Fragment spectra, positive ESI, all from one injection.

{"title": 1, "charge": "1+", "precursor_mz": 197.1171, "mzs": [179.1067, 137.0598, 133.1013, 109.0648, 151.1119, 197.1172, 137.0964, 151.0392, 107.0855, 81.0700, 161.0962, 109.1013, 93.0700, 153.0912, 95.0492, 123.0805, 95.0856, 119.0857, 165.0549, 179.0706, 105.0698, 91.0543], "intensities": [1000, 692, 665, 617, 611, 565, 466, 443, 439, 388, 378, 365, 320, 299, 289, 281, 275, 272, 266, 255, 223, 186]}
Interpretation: [M+H]+ of C11H16O3; best candidate, uncertain: Loliolide, CC1(C)CC(O)CC2(C)OC(=O)C=C12. RT = 157 s.
Possible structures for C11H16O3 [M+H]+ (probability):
Loliolide, CC1(C)CC(O)CC2(C)OC(=O)C=C12 (60%)
not listed (40%)
Peak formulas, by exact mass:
81.0700 C6H9+
91.0543 C7H7+
93.0700 C7H9+
95.0492 C6H7O+
95.0856 C7H11+
105.0698 C8H9+
107.0855 C8H11+
109.0648 C7H9O+
109.1013 C8H13+
119.0857 C9H11+
123.0805 C8H11O+
133.1013 C10H13+
137.0598 C8H9O2+
137.0964 C9H13O+
151.1119 C10H15O+
153.0912 C9H13O2+
161.0962 C11H13O+
179.1067 C11H15O2+
197.1172 C11H17O3+ (precursor)

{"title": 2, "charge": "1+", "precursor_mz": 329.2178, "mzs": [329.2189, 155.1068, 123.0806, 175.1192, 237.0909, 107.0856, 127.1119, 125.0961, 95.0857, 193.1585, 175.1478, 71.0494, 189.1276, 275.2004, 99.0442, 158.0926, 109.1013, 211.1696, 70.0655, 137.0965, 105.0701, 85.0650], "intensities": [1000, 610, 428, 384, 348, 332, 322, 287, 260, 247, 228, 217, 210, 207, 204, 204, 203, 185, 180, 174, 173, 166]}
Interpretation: Tentative composition C15H29N4O4+. A better scan would help confirm this. RT = 165 s.
Peak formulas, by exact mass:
70.0655 C4H8N+
71.0494 C4H7O+
85.0650 C5H9O+
95.0857 C7H11+
99.0442 C5H7O2+
105.0701 C8H9+
107.0856 C8H11+
109.1013 C8H13+
123.0806 C8H11O+
125.0961 C8H13O+
127.1119 C8H15O+
137.0965 C9H13O+
155.1068 C9H15O2+
158.0926 C6H12N3O2+
175.1192 C6H15N4O2+
175.1478 C13H19+
189.1276 C13H17O+
193.1585 C13H21O+
211.1696 C13H23O2+
329.2189 C15H29N4O4+ (precursor)

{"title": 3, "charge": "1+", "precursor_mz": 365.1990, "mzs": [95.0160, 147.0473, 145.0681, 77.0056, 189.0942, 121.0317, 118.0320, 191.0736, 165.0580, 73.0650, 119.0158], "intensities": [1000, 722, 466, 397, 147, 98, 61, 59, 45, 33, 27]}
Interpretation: Tentative formulas, best first: C17H33O6S+, score 0.10. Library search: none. RT = 153 s

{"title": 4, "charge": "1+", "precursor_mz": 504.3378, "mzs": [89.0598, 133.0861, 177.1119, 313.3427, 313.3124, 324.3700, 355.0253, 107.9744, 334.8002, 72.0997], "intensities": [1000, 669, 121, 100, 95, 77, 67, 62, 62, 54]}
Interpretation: [M+NH4]+ of C22H46O11; best candidate, uncertain: CCOCCOCCOCCOCCOCCOCCOCCOCCOCCOCCO. Likely class: Organooxygen compounds. RT = 152 s.
Possible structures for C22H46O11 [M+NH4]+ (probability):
CCOCCOCCOCCOCCOCCOCCOCCOCCOCCOCCO (60%)
OCCOCCOCCOCCOCCCCOCCOCCOCCOCCOCCO (3%)
not listed (37%)
Peak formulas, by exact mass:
89.0598 C4H9O2+
133.0861 C6H13O3+
177.1119 C8H17O4+

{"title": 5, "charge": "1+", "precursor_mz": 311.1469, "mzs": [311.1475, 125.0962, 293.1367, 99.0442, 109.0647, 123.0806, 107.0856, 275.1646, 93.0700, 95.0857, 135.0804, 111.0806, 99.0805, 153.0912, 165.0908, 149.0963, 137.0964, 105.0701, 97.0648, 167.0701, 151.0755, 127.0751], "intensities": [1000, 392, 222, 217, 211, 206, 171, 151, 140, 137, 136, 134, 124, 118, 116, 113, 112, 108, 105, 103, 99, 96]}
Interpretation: C14H24NaO6+; most likely C14H24O6 as [M+Na]+. No structure assigned. RT = 151 s.
Peak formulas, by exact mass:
93.0700 C7H9+
95.0857 C7H11+
97.0648 C6H9O+
99.0442 C5H7O2+
99.0805 C6H11O+
105.0701 C8H9+
107.0856 C8H11+
109.0647 C7H9O+
111.0806 C7H11O+
123.0806 C8H11O+
125.0962 C8H13O+
127.0751 C7H11O2+
135.0804 C9H11O+
137.0964 C9H13O+
149.0963 C10H13O+
151.0755 C9H11O2+
153.0912 C9H13O2+
165.0908 C10H13O2+
167.0701 C9H11O3+
293.1367 C14H22NaO5+
311.1475 C14H24NaO6+ (precursor)

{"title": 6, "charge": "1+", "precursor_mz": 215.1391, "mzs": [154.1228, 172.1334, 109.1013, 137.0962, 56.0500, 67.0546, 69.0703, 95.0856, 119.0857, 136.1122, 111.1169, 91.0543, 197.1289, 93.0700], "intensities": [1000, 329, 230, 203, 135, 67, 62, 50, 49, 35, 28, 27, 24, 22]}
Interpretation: Likely Dethiobiotin, CC1NC(=O)NC1CCCCCC(=O)O (C10H18N2O3, [M+H]+). RT = 149 s.
Possible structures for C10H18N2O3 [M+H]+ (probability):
Dethiobiotin, CC1NC(=O)NC1CCCCCC(=O)O (78%)
not listed (22%)
Peak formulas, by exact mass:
56.0500 C3H6N+
67.0546 C5H7+
69.0703 C5H9+
95.0856 C7H11+
109.1013 C8H13+
119.0857 C9H11+
137.0962 C9H13O+
154.1228 C9H16NO+
172.1334 C9H18NO2+

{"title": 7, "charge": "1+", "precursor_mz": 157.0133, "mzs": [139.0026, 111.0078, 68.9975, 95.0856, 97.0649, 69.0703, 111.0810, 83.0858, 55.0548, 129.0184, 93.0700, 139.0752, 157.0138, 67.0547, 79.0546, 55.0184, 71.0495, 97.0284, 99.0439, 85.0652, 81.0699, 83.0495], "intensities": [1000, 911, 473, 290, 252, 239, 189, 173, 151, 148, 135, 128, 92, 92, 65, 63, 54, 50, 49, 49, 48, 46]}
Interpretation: C6H5O5+; most likely C6H4O5 as [M+H]+. No structure assigned. RT = 164 s.
Possible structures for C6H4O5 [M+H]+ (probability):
2-hydroxy-6-oxopyran-4-carboxylic acid, O=C(O)c1cc(O)oc(=O)c1 (3%)
2,5-Furandicarboxylic acid, O=C(O)c1ccc(C(=O)O)o1 (3%)
4-hydroxy-6-oxopyran-3-carboxylic acid, O=C(O)c1coc(=O)cc1O (3%)
4-hydroxy-6-oxopyran-2-carboxylic acid, O=C(O)c1cc(O)cc(=O)o1 (3%)
not listed (88%)
Peak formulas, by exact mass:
55.0184 C3H3O+
68.9975 C3HO2+
111.0078 C5H3O3+
129.0184 C5H5O4+
157.0138 C6H5O5+ (precursor)

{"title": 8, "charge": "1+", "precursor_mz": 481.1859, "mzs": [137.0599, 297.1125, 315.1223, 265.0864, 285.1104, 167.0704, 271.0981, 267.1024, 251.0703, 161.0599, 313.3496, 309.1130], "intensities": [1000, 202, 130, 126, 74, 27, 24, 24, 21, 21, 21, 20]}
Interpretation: Tentative composition C27H29O8+. RT = 150 s.
Peak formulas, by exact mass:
137.0599 C8H9O2+
265.0864 C17H13O3+
297.1125 C18H17O4+
315.1223 C18H19O5+

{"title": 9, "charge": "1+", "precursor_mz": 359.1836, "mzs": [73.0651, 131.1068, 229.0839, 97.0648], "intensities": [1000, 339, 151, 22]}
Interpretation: Small ions: 131.1068 C7H15O2+, 73.0651 C4H9O+. Tentative formulas, best first: C14H32O8P+, score 0.45; C19H28NaO5+, score 0.11. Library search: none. RT = 163 s

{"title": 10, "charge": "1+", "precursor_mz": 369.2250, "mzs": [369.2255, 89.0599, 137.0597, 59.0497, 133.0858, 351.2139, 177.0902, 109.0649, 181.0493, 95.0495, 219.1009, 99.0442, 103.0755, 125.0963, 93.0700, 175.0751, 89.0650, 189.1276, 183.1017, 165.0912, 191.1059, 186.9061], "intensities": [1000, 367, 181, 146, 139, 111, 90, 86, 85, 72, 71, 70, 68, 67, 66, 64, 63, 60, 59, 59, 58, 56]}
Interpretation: Losses from the precursor: H2O to 351.2139. Small ions: 165.0912 C10H13O2+, 133.0858 C6H13O3+, 125.0963 C8H13O+, 109.0649 C7H9O+, 103.0755 C5H11O2+, 99.0442 C5H7O2+, 95.0495 C6H7O+, 93.0700 C7H9+, 89.0599 C4H9O2+, 59.0497 C3H7O+. Tentative formulas, best first: C18H34NaO6+, score 0.20. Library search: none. RT = 166 s

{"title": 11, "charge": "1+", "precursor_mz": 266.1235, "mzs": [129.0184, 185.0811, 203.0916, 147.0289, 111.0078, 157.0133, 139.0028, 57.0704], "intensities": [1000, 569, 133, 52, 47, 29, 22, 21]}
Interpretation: [M+NH4]+ of C10H16O7; best candidate, uncertain: 2-(2-butoxy-2-oxoethyl)-2-hydroxybutanedioic acid, CCCCOC(=O)CC(O)(CC(=O)O)C(=O)O. Likely class: Carboxylic acids and derivatives. RT = 155 s.
Possible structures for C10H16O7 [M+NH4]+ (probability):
2-(2-butoxy-2-oxoethyl)-2-hydroxybutanedioic acid, CCCCOC(=O)CC(O)(CC(=O)O)C(=O)O (60%)
not listed (40%)
Peak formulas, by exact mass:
111.0078 C5H3O3+
129.0184 C5H5O4+
147.0289 C5H7O5+
185.0811 C9H13O4+
203.0916 C9H15O5+

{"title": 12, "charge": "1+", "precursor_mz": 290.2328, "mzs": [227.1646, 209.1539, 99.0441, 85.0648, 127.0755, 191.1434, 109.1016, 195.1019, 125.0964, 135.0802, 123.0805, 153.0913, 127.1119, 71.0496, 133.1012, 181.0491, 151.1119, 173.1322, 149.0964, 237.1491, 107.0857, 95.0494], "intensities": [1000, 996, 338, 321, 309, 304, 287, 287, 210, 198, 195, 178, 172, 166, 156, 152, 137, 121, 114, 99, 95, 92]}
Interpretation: Tentative composition C15H32NO4+. RT = 168 s.
Peak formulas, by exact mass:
71.0496 C4H7O+
85.0648 C5H9O+
95.0494 C6H7O+
99.0441 C5H7O2+
107.0857 C8H11+
109.1016 C8H13+
123.0805 C8H11O+
125.0964 C8H13O+
127.0755 C7H11O2+
127.1119 C8H15O+
133.1012 C10H13+
135.0802 C9H11O+
149.0964 C10H13O+
151.1119 C10H15O+
153.0913 C9H13O2+
173.1322 C13H17+
191.1434 C13H19O+
209.1539 C13H21O2+
227.1646 C13H23O3+

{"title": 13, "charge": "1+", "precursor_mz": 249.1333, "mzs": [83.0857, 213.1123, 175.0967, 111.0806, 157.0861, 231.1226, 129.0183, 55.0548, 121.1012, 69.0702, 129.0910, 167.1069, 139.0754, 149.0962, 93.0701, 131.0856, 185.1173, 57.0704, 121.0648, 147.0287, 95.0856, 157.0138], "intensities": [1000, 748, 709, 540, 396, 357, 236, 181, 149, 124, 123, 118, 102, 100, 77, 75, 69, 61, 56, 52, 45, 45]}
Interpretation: Tentatively the lipid MG 8:1;O2 (C11H20O6, [M+H]+). RT = 151 s.
Peak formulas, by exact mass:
55.0548 C4H7+
57.0704 C4H9+
69.0702 C5H9+
83.0857 C6H11+
93.0701 C7H9+
95.0856 C7H11+
111.0806 C7H11O+
121.0648 C8H9O+
121.1012 C9H13+
129.0183 C5H5O4+
129.0910 C7H13O2+
131.0856 C10H11+
139.0754 C8H11O2+
147.0287 C5H7O5+
149.0962 C10H13O+
157.0861 C8H13O3+
167.1069 C10H15O2+
175.0967 C8H15O4+
185.1173 C10H17O3+
213.1123 C11H17O4+
231.1226 C11H19O5+

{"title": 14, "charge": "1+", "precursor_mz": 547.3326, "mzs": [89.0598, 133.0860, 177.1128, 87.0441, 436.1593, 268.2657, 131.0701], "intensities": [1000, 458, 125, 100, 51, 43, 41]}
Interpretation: Likely dodecaethylene glycol, OCCOCCOCCOCCOCCOCCOCCOCCOCCOCCOCCOCCO (C24H50O13, [M+H]+). Likely class: Organooxygen compounds. RT = 162 s.
Possible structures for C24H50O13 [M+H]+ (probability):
dodecaethylene glycol, OCCOCCOCCOCCOCCOCCOCCOCCOCCOCCOCCOCCO (84%)
not listed (16%)
Peak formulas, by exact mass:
87.0441 C4H7O2+
89.0598 C4H9O2+
131.0701 C6H11O3+
133.0860 C6H13O3+
177.1128 C8H17O4+

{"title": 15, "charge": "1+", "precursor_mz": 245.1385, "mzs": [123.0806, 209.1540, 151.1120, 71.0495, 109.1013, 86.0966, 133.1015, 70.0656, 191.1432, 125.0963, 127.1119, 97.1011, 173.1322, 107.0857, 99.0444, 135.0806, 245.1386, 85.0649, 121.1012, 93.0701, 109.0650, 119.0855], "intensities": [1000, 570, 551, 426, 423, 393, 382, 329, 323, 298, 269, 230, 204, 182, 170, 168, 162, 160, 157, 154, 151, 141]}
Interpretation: Small ions: 151.1120 C10H15O+, 127.1119 C8H15O+, 125.0963 C8H13O+, 123.0806 C8H11O+, 121.1012 C9H13+, 109.1013 C8H13+, 109.0650 C7H9O+, 107.0857 C8H11+, 99.0444 C5H7O2+, 97.1011 C7H13+, 93.0701 C7H9+, 86.0966 C5H12N+, 85.0649 C5H9O+, 71.0495 C4H7O+, 70.0656 C4H8N+. No formula scored well. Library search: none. RT = 151 s

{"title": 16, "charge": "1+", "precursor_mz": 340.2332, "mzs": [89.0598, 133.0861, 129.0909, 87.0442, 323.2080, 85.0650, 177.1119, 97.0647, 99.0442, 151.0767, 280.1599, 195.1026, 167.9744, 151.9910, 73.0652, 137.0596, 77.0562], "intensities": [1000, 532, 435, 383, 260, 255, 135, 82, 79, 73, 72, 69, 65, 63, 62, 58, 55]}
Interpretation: [M+NH4]+ of C15H30O7; best candidate, uncertain: C=CCOCCOCCOCCOCCOCCOCCO. RT = 168 s.
Possible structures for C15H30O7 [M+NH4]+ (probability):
C=CCOCCOCCOCCOCCOCCOCCO (54%)
C=C(C)OCCOCCOCCOCCOCCOCCO (4%)
not listed (42%)
Peak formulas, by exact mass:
73.0652 C4H9O+
85.0650 C5H9O+
87.0442 C4H7O2+
89.0598 C4H9O2+
97.0647 C6H9O+
99.0442 C5H7O2+
129.0909 C7H13O2+
133.0861 C6H13O3+
137.0596 C8H9O2+
177.1119 C8H17O4+

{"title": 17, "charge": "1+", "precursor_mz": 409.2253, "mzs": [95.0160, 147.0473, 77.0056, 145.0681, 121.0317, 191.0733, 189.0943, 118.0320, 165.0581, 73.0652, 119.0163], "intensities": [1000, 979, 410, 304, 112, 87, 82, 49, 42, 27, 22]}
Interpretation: Tentative formulas, best first: C19H37O7S+, score 0.08. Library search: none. RT = 158 s

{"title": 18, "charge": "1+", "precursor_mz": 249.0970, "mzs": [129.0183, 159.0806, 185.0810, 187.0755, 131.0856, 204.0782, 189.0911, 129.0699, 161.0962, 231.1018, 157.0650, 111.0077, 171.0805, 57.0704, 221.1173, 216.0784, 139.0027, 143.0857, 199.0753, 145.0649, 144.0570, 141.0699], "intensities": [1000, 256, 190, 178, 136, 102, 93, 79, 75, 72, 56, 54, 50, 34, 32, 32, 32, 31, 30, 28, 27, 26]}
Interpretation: C10H17O7+; most likely C10H16O7 as [M+H]+. No structure assigned. RT = 154 s.
Possible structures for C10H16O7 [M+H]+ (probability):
2-(2-butan-2-yloxy-2-oxoethyl)-2-hydroxybutanedioic acid, CCC(C)OC(=O)CC(O)(CC(=O)O)C(=O)O (10%)
CCOC(=O)CC(O)(CC(=O)OCC)C(=O)O (8%)
5-ethoxy-3-ethoxycarbonyl-3-hydroxy-5-oxopentanoic acid, CCOC(=O)CC(O)(CC(=O)O)C(=O)OCC (5%)
2-(2-butoxy-2-oxoethyl)-2-hydroxybutanedioic acid, CCCCOC(=O)CC(O)(CC(=O)O)C(=O)O (5%)
3-butoxycarbonyl-3-hydroxypentanedioic acid, CCCCOC(=O)C(O)(CC(=O)O)CC(=O)O (in silico) (4%)
not listed (68%)
Peak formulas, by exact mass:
111.0077 C5H3O3+
129.0183 C5H5O4+
185.0810 C9H13O4+

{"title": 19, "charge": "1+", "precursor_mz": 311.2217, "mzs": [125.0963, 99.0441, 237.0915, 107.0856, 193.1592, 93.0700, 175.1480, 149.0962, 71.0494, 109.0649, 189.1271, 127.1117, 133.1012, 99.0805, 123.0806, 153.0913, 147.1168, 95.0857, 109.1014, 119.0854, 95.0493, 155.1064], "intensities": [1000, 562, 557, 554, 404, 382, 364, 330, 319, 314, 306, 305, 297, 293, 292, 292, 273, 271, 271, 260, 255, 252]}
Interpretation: Tentatively the lipid FA 18:3;O2 (C18H30O4, [M+H]+). RT = 166 s.
Peak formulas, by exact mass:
71.0494 C4H7O+
93.0700 C7H9+
95.0493 C6H7O+
95.0857 C7H11+
99.0441 C5H7O2+
99.0805 C6H11O+
107.0856 C8H11+
109.0649 C7H9O+
109.1014 C8H13+
119.0854 C9H11+
123.0806 C8H11O+
125.0963 C8H13O+
127.1117 C8H15O+
133.1012 C10H13+
147.1168 C11H15+
149.0962 C10H13O+
153.0913 C9H13O2+
155.1064 C9H15O2+
175.1480 C13H19+
193.1592 C13H21O+

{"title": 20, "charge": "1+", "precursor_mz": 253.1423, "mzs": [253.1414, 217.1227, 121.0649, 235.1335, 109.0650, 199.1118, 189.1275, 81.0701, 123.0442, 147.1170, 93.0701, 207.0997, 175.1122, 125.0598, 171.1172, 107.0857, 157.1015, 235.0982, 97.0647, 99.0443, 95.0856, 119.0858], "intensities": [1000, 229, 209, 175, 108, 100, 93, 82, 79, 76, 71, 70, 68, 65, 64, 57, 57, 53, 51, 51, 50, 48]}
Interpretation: Losses from the precursor: C2H6O to 207.0997, 3 H2O to 199.1118. Small ions: 147.1170 C11H15+, 125.0598 C7H9O2+, 123.0442 C7H7O2+, 121.0649 C8H9O+, 119.0858 C9H11+, 109.0650 C7H9O+, 107.0857 C8H11+, 99.0443 C5H7O2+, 97.0647 C6H9O+, 95.0856 C7H11+, 93.0701 C7H9+, 81.0701 C6H9+. No formula scored well. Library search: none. RT = 166 s

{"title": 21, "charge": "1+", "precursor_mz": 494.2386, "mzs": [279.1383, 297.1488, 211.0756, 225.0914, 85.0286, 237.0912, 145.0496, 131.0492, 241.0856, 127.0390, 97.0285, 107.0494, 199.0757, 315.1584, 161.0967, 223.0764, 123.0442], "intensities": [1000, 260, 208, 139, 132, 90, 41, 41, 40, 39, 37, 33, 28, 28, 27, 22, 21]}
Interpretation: C25H36NO9+; most likely C25H32O9 as [M+NH4]+. No structure assigned. Much of the strong signal is not assigned to this ion. RT = 159 s

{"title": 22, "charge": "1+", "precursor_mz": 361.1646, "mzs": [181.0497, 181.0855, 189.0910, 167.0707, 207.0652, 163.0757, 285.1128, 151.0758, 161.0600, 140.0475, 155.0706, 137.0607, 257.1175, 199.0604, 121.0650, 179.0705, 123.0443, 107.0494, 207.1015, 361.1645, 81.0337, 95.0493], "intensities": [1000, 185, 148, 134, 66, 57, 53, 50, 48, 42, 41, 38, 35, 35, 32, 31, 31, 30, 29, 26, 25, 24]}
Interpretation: C20H25O6+; most likely C20H24O6 as [M+H]+. No structure assigned. RT = 167 s.
Peak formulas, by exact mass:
151.0758 C9H11O2+
155.0706 C8H11O3+
161.0600 C10H9O2+
163.0757 C10H11O2+
167.0707 C9H11O3+
181.0497 C9H9O4+
181.0855 C10H13O3+
189.0910 C12H13O2+
207.0652 C11H11O4+
285.1128 C17H17O4+
361.1645 C20H25O6+ (precursor)

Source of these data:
Organism: Homo sapiens
Mass spectrometer: Q Exactive
Material: skin swab
Project: Pharm vs Control Skin study
